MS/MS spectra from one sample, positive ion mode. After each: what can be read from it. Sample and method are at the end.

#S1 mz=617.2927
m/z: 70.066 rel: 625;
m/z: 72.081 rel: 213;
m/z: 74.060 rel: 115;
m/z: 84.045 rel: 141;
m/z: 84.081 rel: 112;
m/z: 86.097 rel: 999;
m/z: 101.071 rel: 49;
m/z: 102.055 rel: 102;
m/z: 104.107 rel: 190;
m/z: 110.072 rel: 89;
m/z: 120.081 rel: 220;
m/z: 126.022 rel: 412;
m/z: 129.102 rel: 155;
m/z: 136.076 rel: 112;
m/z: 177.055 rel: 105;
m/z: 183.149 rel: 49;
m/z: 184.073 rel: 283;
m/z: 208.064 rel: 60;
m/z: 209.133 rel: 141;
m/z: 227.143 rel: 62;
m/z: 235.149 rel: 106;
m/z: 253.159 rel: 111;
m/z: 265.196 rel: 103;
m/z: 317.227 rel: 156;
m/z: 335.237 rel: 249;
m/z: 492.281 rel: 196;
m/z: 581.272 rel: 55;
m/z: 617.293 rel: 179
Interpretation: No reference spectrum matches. Ranked ion formulas (unconfirmed): C28H45N2O13+, score 0.29. Fragments with one fitting formula: 136.076 C8H10NO+, 129.102 C6H13N2O+, 120.081 C8H10N+, 104.107 C5H14NO+, 102.055 C4H8NO2+, 86.097 C5H12N+, 84.081 C5H10N+, 84.045 C4H6NO+, 74.060 C3H8NO+, 72.081 C4H10N+, 70.066 C4H8N+. Often a marker: 120.081 (phenylalanine immonium), 104.107 (choline), 70.066 (proline immonium); isomers are possible. Eluted at 4.0 min.

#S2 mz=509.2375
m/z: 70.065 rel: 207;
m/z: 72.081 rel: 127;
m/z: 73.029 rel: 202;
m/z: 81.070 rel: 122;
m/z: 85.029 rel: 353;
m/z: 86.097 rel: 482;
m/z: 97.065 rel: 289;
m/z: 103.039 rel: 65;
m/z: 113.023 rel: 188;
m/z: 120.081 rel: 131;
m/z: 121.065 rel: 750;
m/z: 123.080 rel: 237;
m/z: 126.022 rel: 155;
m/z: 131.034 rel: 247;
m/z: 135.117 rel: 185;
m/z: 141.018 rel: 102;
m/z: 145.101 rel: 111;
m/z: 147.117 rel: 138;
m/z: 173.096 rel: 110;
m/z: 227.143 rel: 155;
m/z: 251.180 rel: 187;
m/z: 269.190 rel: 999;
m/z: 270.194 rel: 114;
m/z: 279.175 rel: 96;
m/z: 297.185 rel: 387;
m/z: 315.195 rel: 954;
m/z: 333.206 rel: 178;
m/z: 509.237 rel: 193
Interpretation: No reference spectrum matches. Formula: undetermined. Neutral losses: C6H8O6 to 333.206. Fragments with one fitting formula: 147.117 C11H15+, 145.101 C11H13+, 135.117 C10H15+, 131.034 C5H7O4+, 121.065 C8H9O+, 120.081 C8H10N+, 113.023 C5H5O3+, 103.039 C4H7O3+, 97.065 C6H9O+, 86.097 C5H12N+, 85.029 C4H5O2+, 81.070 C6H9+, 73.029 C3H5O2+, 72.081 C4H10N+, 70.065 C4H8N+. Often a marker: 86.097 (leucine or isoleucine immonium), 70.065 (proline immonium); isomers are possible. Eluted at 4.0 min.

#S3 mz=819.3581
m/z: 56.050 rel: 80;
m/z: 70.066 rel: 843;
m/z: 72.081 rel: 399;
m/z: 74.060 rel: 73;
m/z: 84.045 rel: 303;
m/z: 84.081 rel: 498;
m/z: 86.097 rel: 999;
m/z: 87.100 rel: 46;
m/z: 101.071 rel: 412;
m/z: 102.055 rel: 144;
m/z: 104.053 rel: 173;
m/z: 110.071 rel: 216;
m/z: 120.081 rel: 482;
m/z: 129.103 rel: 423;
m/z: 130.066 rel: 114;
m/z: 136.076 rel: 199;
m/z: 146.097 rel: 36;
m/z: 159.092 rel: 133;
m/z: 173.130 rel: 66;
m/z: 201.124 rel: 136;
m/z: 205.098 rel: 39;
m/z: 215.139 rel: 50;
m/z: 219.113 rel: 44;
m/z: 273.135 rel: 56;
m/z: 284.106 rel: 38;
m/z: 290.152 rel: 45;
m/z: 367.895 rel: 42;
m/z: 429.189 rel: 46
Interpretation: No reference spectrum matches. Formula: undetermined. Fragments with one fitting formula: 159.092 C10H11N2+, 136.076 C8H10NO+, 130.066 C9H8N+, 129.103 C6H13N2O+, 120.081 C8H10N+, 110.071 C5H8N3+, 102.055 C4H8NO2+, 101.071 C4H9N2O+, 86.097 C5H12N+, 84.081 C5H10N+, 84.045 C4H6NO+, 74.060 C3H8NO+, 72.081 C4H10N+, 70.066 C4H8N+, 56.050 C3H6N+. Often a marker: 136.076 (tyrosine immonium), 120.081 (phenylalanine immonium), 110.071 (histidine immonium); isomers are possible. Eluted at 4.0 min.

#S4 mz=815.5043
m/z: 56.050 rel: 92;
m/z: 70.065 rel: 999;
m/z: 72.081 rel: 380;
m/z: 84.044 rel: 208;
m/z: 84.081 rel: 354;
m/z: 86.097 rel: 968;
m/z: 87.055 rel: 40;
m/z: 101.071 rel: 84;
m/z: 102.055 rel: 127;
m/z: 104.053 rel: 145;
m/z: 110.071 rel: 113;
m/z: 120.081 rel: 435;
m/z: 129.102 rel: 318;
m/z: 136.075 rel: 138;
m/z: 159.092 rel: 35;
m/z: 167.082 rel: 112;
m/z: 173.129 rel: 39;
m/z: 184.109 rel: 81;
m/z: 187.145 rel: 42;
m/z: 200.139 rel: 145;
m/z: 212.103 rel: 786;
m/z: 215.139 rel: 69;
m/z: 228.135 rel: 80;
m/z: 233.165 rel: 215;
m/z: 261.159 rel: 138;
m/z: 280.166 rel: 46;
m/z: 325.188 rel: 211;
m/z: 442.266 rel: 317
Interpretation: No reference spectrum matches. Formula: undetermined. Fragments with one fitting formula: 167.082 C8H11N2O2+, 129.102 C6H13N2O+, 120.081 C8H10N+, 110.071 C5H8N3+, 102.055 C4H8NO2+, 101.071 C4H9N2O+, 86.097 C5H12N+, 84.081 C5H10N+, 84.044 C4H6NO+, 72.081 C4H10N+, 70.065 C4H8N+, 56.050 C3H6N+. Often a marker: 120.081 (phenylalanine immonium), 86.097 (leucine or isoleucine immonium), 84.081 (lysine or pipecolate immonium); isomers are possible. Eluted at 4.0 min.

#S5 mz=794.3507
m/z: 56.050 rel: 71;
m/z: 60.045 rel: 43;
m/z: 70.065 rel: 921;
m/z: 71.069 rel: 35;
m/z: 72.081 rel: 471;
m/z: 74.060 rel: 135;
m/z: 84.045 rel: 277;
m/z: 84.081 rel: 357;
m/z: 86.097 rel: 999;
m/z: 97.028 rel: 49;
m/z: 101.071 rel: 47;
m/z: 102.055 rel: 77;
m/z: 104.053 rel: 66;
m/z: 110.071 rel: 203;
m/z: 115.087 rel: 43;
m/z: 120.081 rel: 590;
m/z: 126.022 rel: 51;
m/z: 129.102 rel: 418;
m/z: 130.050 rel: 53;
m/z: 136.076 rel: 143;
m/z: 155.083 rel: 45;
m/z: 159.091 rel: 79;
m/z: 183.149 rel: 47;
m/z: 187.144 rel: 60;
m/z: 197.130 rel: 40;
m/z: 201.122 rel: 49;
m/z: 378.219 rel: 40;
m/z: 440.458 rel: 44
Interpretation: C37H53N7NaO9S+; most likely C37H53N7O9S as [M+Na]+. No structure assigned. Likely class: Carboxylic acids and derivatives. Another ion of the same compound would help confirm this. Eluted at 4.0 min.
Assigned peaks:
  m/z 56.050 C3H6N+
  m/z 60.045 C2H6NO+
  m/z 70.065 C4H8N+
  m/z 72.081 C4H10N+
  m/z 74.060 C3H8NO+
  m/z 84.045 C4H6NO+
  m/z 84.081 C5H10N+
  m/z 86.097 C5H12N+
  m/z 97.028 C5H5O2+
  m/z 101.071 C4H9N2O+
  m/z 102.055 C4H8NO2+
  m/z 104.053 C4H10NS+
  m/z 110.071 C5H8N3+
  m/z 115.087 C5H11N2O+
  m/z 120.081 C8H10N+
  m/z 126.022 C2H8NO3S+
  m/z 129.102 C6H13N2O+
  m/z 130.050 C5H8NO3+
  m/z 136.076 C8H10NO+
  m/z 159.091 C10H11N2+
  m/z 183.149 C10H19N2O+
  m/z 187.144 C9H19N2O2+
  m/z 201.122 C7H18N2NaO3+

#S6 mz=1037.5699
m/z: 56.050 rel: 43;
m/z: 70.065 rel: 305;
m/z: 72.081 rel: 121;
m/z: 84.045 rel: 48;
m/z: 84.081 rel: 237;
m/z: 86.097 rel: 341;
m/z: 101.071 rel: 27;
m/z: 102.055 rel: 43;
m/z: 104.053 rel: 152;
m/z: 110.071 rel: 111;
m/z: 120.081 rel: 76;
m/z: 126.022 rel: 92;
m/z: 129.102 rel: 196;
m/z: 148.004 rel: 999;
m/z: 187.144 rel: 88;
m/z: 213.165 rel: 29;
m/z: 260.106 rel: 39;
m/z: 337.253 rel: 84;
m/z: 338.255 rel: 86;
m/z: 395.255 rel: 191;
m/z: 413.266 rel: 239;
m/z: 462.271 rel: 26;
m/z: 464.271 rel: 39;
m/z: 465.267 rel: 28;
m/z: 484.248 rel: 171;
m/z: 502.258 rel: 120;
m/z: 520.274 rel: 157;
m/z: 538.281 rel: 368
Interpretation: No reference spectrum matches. Formula: undetermined. Fragments with one fitting formula: 129.102 C6H13N2O+, 120.081 C8H10N+, 110.071 C5H8N3+, 86.097 C5H12N+, 84.081 C5H10N+, 72.081 C4H10N+, 70.065 C4H8N+. Often a marker: 86.097 (leucine or isoleucine immonium), 84.081 (lysine or pipecolate immonium), 70.065 (proline immonium); isomers are possible. Eluted at 4.1 min.

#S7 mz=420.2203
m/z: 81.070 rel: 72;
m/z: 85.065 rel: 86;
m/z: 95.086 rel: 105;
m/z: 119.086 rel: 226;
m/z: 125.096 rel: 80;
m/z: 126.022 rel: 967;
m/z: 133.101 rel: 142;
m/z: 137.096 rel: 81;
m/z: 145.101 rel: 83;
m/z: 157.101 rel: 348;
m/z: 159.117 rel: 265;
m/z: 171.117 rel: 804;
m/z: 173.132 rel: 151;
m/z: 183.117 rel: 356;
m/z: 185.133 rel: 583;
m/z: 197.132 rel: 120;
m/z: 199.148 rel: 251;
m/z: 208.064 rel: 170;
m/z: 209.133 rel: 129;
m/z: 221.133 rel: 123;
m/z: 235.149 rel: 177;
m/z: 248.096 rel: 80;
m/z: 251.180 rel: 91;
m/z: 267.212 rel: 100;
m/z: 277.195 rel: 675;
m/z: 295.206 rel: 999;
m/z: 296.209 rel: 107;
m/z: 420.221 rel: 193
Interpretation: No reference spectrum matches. Ranked ion formulas (unconfirmed): C23H34NO4S+, score 0.87. Top candidate: [M+H]+ of C23H33NO4S. Under C23H34NO4S+: main product ions: 295.206 C21H27O+, 277.195 C21H25+, 267.212 C20H27+, 251.180 C19H23+, 248.096 C10H18NO4S+, 235.149 C18H19+, 221.133 C17H17+, 209.133 C16H17+, 208.064 C7H14NO4S+, 199.148 C15H19+, 197.132 C15H17+, 185.133 C14H17+, 183.117 C14H15+, 173.132 C13H17+, 171.117 C13H15+, 159.117 C12H15+, 157.101 C12H13+, 145.101 C11H13+, 137.096 C9H13O+, 133.101 C10H13+, 126.022 C2H8NO3S+, 125.096 C8H13O+, 119.086 C9H11+, 95.086 C7H11+, 85.065 C5H9O+, 81.070 C6H9+. Eluted at 4.1 min.

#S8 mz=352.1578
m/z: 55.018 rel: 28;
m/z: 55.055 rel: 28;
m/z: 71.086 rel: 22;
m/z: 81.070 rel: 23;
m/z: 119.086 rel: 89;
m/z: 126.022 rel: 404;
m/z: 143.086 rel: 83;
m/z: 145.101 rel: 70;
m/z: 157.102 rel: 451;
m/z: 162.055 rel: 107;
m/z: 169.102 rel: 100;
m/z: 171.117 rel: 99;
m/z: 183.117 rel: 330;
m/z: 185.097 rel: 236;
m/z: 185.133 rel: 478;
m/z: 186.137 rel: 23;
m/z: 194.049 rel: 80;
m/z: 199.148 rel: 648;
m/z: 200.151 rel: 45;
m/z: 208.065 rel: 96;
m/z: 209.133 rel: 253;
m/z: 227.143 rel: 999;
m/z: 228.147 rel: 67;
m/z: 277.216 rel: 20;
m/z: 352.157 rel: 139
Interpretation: Ion formula probably C18H26NO4S+. Eluted at 4.1 min.
Assigned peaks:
  m/z 119.086 C9H11+
  m/z 126.022 C2H8NO3S+
  m/z 143.086 C11H11+
  m/z 145.101 C11H13+
  m/z 157.102 C12H13+ (C6H13NO4S lost)
  m/z 162.055 C9H8NO2+ (C9H18O2S lost)
  m/z 169.102 C13H13+ (C5H13NO4S lost)
  m/z 171.117 C13H15+ (C5H11NO4S lost)
  m/z 183.117 C14H15+ (C4H11NO4S lost)
  m/z 185.097 C13H13O+ (C5H13NO3S lost)
  m/z 185.133 C14H17+ (C4H9NO4S lost)
  m/z 194.049 C6H12NO4S+ (C12H14 lost)
  m/z 199.148 C15H19+ (C3H7NO4S lost)
  m/z 208.065 C7H14NO4S+ (C11H12 lost)
  m/z 209.133 C16H17+ (C2H9NO4S lost)
  m/z 227.143 C16H19O+ (C2H7NO3S lost)
  m/z 352.157 C18H26NO4S+ (precursor)

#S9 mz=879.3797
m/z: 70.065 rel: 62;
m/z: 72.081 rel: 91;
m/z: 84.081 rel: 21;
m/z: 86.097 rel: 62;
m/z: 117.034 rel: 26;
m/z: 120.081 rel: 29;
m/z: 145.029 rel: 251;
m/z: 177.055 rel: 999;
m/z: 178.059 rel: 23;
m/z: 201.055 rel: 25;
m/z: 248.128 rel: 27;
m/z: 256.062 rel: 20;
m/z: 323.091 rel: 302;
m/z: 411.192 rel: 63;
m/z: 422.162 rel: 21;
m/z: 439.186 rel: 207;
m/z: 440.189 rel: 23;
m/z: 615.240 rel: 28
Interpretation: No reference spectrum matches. Formula: undetermined. Fragments with one fitting formula: 86.097 C5H12N+, 72.081 C4H10N+, 70.065 C4H8N+. Eluted at 4.1 min.

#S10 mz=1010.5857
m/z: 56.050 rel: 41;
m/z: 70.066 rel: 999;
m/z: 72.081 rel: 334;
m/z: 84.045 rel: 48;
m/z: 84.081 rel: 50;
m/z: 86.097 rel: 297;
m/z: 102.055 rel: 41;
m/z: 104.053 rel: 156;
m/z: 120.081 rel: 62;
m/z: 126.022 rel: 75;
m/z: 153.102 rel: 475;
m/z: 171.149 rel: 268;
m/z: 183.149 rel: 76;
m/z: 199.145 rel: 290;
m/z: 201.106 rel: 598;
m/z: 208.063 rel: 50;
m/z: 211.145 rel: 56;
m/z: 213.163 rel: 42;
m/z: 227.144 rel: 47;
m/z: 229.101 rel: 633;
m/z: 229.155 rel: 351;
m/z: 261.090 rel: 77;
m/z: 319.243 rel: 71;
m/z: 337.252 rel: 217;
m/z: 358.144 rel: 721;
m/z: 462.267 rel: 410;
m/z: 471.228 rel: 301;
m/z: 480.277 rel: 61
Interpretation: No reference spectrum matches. Formula: undetermined. Fragments with one fitting formula: 153.102 C8H13N2O+, 120.081 C8H10N+, 86.097 C5H12N+, 72.081 C4H10N+, 70.066 C4H8N+. Often a marker: 86.097 (leucine or isoleucine immonium), 70.066 (proline immonium); isomers are possible. Eluted at 4.2 min.

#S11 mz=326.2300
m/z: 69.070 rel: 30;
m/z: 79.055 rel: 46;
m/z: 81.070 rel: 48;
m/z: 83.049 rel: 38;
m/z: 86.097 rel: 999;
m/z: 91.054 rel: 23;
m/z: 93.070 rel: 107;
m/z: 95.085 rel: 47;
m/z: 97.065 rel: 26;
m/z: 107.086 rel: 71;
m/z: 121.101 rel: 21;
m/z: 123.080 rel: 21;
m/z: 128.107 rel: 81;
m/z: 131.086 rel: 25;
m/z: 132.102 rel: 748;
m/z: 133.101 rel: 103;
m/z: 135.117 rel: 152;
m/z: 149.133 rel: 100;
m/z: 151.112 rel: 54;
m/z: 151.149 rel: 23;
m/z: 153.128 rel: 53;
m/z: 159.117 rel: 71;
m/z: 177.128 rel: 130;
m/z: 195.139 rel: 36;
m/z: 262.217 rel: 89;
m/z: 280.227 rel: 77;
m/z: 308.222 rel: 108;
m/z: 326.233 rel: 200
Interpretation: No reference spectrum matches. Formula: undetermined. Fragments with one fitting formula: 132.102 C6H14NO2+, 128.107 C7H14NO+, 107.086 C8H11+, 93.070 C7H9+, 86.097 C5H12N+. Often a marker: 86.097 (leucine or isoleucine immonium); isomers are possible. Eluted at 4.2 min.

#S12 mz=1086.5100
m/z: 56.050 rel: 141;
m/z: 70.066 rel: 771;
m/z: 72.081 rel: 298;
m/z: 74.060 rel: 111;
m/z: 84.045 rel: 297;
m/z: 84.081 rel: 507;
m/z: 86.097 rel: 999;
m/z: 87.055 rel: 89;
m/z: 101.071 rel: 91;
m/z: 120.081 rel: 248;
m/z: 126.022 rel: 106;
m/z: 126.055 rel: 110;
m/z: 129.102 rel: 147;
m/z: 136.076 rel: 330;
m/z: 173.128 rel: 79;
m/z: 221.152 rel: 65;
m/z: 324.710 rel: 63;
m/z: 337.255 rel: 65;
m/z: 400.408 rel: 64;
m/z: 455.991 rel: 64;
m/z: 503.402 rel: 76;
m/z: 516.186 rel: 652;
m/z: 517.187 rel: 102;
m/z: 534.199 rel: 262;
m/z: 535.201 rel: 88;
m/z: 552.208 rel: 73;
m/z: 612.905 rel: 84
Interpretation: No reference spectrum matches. Formula: undetermined. Fragments with one fitting formula: 136.076 C8H10NO+, 129.102 C6H13N2O+, 126.055 C6H8NO2+, 120.081 C8H10N+, 101.071 C4H9N2O+, 87.055 C3H7N2O+, 86.097 C5H12N+, 84.081 C5H10N+, 84.045 C4H6NO+, 74.060 C3H8NO+, 72.081 C4H10N+, 70.066 C4H8N+, 56.050 C3H6N+. Often a marker: 136.076 (tyrosine immonium), 120.081 (phenylalanine immonium), 86.097 (leucine or isoleucine immonium); isomers are possible. Eluted at 4.2 min.

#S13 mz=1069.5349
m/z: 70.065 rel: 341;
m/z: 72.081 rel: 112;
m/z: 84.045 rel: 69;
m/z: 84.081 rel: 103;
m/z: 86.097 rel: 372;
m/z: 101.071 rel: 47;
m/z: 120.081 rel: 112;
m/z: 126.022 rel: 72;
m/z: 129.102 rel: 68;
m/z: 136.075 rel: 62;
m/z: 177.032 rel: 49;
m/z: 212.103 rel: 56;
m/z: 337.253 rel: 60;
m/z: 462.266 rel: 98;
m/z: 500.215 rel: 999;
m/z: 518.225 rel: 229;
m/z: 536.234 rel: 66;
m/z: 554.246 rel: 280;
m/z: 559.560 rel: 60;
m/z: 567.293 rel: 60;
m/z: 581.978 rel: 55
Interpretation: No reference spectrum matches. Formula: undetermined. Fragments with one fitting formula: 129.102 C6H13N2O+, 120.081 C8H10N+, 86.097 C5H12N+, 84.081 C5H10N+, 84.045 C4H6NO+, 72.081 C4H10N+, 70.065 C4H8N+. Often a marker: 86.097 (leucine or isoleucine immonium), 70.065 (proline immonium); isomers are possible. Eluted at 4.2 min.

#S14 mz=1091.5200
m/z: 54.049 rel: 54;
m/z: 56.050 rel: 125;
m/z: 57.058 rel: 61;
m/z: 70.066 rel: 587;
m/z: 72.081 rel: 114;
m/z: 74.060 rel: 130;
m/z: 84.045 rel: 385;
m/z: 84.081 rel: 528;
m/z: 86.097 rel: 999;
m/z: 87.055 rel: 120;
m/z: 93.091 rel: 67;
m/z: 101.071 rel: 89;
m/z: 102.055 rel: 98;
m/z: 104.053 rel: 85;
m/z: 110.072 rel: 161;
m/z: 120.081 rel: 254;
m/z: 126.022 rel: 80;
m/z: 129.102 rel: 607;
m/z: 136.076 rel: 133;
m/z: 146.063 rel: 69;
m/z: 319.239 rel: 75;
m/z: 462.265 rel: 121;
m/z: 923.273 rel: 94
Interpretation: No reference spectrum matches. Formula: undetermined. Fragments with one fitting formula: 136.076 C8H10NO+, 129.102 C6H13N2O+, 120.081 C8H10N+, 110.072 C5H8N3+, 102.055 C4H8NO2+, 101.071 C4H9N2O+, 87.055 C3H7N2O+, 86.097 C5H12N+, 84.081 C5H10N+, 84.045 C4H6NO+, 74.060 C3H8NO+, 72.081 C4H10N+, 70.066 C4H8N+, 56.050 C3H6N+. Often a marker: 120.081 (phenylalanine immonium), 110.072 (histidine immonium), 86.097 (leucine or isoleucine immonium); isomers are possible. Eluted at 4.2 min.

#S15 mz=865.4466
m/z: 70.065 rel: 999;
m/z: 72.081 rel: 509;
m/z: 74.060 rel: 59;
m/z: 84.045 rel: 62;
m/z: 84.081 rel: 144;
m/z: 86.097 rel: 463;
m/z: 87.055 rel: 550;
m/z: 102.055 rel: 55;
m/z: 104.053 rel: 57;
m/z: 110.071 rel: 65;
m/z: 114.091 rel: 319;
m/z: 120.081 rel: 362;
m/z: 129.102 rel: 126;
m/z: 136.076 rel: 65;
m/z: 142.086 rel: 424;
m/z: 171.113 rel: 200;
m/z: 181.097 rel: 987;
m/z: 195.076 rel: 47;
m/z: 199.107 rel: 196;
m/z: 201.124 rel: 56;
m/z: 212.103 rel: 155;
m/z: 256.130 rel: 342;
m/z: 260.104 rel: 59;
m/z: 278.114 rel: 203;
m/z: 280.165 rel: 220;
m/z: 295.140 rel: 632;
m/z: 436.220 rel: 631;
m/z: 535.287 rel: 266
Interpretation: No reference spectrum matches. Formula: undetermined. Fragments with one fitting formula: 171.113 C8H15N2O2+, 142.086 C7H12NO2+, 136.076 C8H10NO+, 129.102 C6H13N2O+, 120.081 C8H10N+, 114.091 C6H12NO+, 110.071 C5H8N3+, 102.055 C4H8NO2+, 87.055 C3H7N2O+, 86.097 C5H12N+, 84.081 C5H10N+, 84.045 C4H6NO+, 74.060 C3H8NO+, 72.081 C4H10N+, 70.065 C4H8N+. Often a marker: 120.081 (phenylalanine immonium), 86.097 (leucine or isoleucine immonium), 70.065 (proline immonium); isomers are possible. Eluted at 4.2 min.

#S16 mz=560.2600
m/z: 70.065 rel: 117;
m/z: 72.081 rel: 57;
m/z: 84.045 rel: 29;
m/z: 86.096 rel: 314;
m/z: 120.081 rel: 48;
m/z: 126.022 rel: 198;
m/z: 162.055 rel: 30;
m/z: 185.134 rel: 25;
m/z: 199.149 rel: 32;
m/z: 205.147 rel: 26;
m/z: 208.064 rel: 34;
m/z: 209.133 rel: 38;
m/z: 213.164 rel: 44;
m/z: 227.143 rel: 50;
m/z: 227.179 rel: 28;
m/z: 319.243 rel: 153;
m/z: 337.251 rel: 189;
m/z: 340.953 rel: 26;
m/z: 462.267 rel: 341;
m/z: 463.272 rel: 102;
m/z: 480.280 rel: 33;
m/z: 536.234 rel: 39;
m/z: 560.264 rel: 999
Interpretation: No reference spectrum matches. Formula: undetermined. Fragments with one fitting formula: 120.081 C8H10N+, 86.096 C5H12N+, 84.045 C4H6NO+, 72.081 C4H10N+, 70.065 C4H8N+. Often a marker: 86.096 (leucine or isoleucine immonium), 70.065 (proline immonium); isomers are possible. Eluted at 4.2 min.

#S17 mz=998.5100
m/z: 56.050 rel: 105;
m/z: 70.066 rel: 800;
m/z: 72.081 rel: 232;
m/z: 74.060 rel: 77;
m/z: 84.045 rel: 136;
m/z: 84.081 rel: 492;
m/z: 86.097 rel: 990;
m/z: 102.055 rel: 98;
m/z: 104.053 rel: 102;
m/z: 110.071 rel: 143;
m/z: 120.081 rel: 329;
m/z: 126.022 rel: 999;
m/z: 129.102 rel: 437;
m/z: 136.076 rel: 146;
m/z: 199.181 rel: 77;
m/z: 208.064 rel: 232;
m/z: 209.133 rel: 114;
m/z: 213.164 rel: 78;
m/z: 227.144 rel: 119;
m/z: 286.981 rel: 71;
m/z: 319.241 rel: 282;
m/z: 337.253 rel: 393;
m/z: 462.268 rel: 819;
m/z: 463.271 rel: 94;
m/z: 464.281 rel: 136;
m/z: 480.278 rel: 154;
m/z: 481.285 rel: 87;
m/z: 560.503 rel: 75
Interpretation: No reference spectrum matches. Formula: undetermined. Fragments with one fitting formula: 136.076 C8H10NO+, 129.102 C6H13N2O+, 120.081 C8H10N+, 110.071 C5H8N3+, 102.055 C4H8NO2+, 86.097 C5H12N+, 84.081 C5H10N+, 84.045 C4H6NO+, 74.060 C3H8NO+, 72.081 C4H10N+, 70.066 C4H8N+, 56.050 C3H6N+. Often a marker: 120.081 (phenylalanine immonium), 86.097 (leucine or isoleucine immonium), 84.081 (lysine or pipecolate immonium); isomers are possible. Eluted at 4.3 min.

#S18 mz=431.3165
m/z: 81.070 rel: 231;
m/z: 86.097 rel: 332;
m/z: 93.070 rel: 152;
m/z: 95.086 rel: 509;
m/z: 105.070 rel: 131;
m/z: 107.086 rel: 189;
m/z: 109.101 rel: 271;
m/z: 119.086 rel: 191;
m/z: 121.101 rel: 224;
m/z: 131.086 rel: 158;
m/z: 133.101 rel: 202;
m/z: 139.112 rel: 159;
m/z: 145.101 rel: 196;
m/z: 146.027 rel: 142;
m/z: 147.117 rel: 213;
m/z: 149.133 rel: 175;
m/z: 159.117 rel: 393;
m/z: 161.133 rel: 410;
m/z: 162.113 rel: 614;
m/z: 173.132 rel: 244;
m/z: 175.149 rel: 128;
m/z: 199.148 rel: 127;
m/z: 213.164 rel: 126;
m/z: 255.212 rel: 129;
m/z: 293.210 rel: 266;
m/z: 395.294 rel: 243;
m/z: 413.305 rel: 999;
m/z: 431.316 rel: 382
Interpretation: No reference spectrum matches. Formula: undetermined. Fragments with one fitting formula: 173.132 C13H17+, 162.113 C7H16NO3+, 161.133 C12H17+, 159.117 C12H15+, 149.133 C11H17+, 147.117 C11H15+, 145.101 C11H13+, 139.112 C9H15O+, 133.101 C10H13+, 131.086 C10H11+, 121.101 C9H13+, 119.086 C9H11+, 109.101 C8H13+, 107.086 C8H11+, 105.070 C8H9+, 95.086 C7H11+, 93.070 C7H9+, 86.097 C5H12N+, 81.070 C6H9+. Often a marker: 86.097 (leucine or isoleucine immonium); isomers are possible. Eluted at 4.3 min.

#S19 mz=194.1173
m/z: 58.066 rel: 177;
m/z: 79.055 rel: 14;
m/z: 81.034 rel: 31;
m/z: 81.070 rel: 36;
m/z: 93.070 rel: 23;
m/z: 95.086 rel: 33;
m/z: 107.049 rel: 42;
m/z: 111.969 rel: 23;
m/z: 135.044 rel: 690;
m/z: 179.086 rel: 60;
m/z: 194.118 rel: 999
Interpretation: Tentatively (4-carboxyphenyl)methyl-trimethylazanium, C[N+](C)(C)Cc1ccc(C(=O)O)cc1 (C11H16NO2, [M]+). Eluted at 4.3 min.
Possible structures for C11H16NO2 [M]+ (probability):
  (4-carboxyphenyl)methyl-trimethylazanium, C[N+](C)(C)Cc1ccc(C(=O)O)cc1 0.56
  (3-carboxyphenyl)methyl-trimethylazanium, C[N+](C)(C)Cc1cccc(C(=O)O)c1 0.06
  something else 0.38
Assigned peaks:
  m/z 58.066 C3H8N+ (C8H8O2 lost)
  m/z 81.034 C5H5O+ (C6H11NO lost)
  m/z 81.070 C6H9+ (C5H7NO2 lost)
  m/z 95.086 C7H11+ (C4H5NO2 lost)
  m/z 107.049 C7H7O+ (C4H9NO lost)
  m/z 135.044 C8H7O2+ (C3H9N lost)
  m/z 194.118 C11H16NO2+ (precursor)

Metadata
Organism or sample type: Mus musculus
MS platform: Q Exactive
Preparation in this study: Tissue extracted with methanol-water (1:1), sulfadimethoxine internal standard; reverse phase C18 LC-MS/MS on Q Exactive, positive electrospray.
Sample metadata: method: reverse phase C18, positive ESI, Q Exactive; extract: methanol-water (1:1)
Project: ABX 3D Mouse Plates 1-16
Accession: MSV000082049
